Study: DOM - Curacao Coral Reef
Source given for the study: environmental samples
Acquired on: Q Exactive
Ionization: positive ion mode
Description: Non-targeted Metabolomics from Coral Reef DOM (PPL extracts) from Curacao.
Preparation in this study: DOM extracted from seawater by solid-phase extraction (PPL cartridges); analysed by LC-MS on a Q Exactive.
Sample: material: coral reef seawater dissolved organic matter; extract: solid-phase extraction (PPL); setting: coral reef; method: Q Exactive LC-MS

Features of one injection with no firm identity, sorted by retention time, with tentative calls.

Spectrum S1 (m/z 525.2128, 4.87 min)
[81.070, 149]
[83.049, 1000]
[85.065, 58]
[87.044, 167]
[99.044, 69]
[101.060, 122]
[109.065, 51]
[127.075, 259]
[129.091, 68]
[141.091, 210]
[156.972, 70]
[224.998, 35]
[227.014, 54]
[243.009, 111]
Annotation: Fragments with one fitting formula: 141.091 C8H13O2+, 127.075 C7H11O2+, 83.049 C5H7O+.

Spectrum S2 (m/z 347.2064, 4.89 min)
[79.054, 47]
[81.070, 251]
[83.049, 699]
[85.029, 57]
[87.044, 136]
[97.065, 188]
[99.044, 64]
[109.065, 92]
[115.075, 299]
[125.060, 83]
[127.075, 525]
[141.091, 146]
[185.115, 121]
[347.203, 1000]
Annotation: Formula candidates: C17H31O7+ (87% of fragment height). Top candidate: [M+H]+ of C17H30O7. Under C17H31O7+: fragments: 127.075 C7H11O2+, 115.075 C6H11O2+, 83.049 C5H7O+.

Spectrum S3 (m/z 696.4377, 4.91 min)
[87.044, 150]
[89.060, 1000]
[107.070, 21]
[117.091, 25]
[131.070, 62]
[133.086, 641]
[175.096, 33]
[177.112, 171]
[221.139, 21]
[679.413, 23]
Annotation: Main product ions: 177.112 C8H17O4+, 133.086 C6H13O3+, 131.070 C6H11O3+, 89.060 C4H9O2+, 87.044 C4H7O2+. [M+NH4]+ of C30H62O16, probably HO-PEG15-OH, OCCOCCOCCOCCOCCOCCOCCOCCOCCOCCOCCOCCOCCOCCOCCO. Class: Organooxygen compounds. Confidence 0.89.
Structure candidates for C30H62O16 [M+NH4]+, most likely first: 89% HO-PEG15-OH, OCCOCCOCCOCCOCCOCCOCCOCCOCCOCCOCCOCCOCCOCCOCCO | 11% something else

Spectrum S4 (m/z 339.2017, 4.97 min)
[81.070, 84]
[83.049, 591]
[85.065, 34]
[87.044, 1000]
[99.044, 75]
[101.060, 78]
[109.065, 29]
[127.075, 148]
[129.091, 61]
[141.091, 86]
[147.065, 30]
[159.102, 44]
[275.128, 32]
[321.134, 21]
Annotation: Main product ions: 127.075 C7H11O2+, 87.044 C4H7O2+, 83.049 C5H7O+. C15H31O8+; most likely C15H30O8 as [M+H]+. No structure assigned. Confidence 0.80.

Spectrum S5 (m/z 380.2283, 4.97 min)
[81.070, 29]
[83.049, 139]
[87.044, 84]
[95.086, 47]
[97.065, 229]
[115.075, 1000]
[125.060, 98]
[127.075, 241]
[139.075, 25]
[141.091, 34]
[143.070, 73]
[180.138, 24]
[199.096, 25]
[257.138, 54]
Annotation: Peaks explained: 127.075 C7H11O2+, 115.075 C6H11O2+, 97.065 C6H9O+. C17H34NO8+; most likely C17H30O8 as [M+NH4]+. No structure assigned. Confidence 0.83.

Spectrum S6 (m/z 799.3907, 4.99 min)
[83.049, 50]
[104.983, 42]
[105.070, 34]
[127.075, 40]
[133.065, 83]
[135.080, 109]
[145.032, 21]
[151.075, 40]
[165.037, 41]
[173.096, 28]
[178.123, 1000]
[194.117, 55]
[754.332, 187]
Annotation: Neutral losses: C2H7N to 754.332. Fragments with one fitting formula: 135.080 C9H11O+, 83.049 C5H7O+.

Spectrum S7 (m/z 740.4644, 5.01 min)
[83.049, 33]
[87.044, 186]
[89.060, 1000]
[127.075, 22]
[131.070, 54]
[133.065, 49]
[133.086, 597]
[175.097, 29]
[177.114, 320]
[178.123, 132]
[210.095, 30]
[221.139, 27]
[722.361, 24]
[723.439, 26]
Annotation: Fragments: 133.086 C6H13O3+, 89.060 C4H9O2+, 87.044 C4H7O2+. Likely HO-PEG16-OH, OCCOCCOCCOCCOCCOCCOCCOCCOCCOCCOCCOCCOCCOCCOCCOCCO or a close isomer (C32H66O17, [M+NH4]+). Confidence 0.81.
Structure candidates for C32H66O17 [M+NH4]+, most likely first: 23% HO-PEG16-OH, OCCOCCOCCOCCOCCOCCOCCOCCOCCOCCOCCOCCOCCOCCOCCOCCO | 77% something else

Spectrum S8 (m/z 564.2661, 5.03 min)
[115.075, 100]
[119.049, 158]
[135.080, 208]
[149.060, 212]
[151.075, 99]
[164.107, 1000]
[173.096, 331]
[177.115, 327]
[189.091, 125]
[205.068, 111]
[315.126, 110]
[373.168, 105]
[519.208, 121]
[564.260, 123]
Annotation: Neutral losses: C2H7N to 519.208. Formula candidates: C26H46NO8S2+ (100% of fragment height). Top candidate: [M+H]+ of C26H45NO8S2. Under C26H46NO8S2+: assigned ions: 173.096 C12H13O+, 164.107 C10H14NO+, 149.060 C9H9O2+, 135.080 C9H11O+.
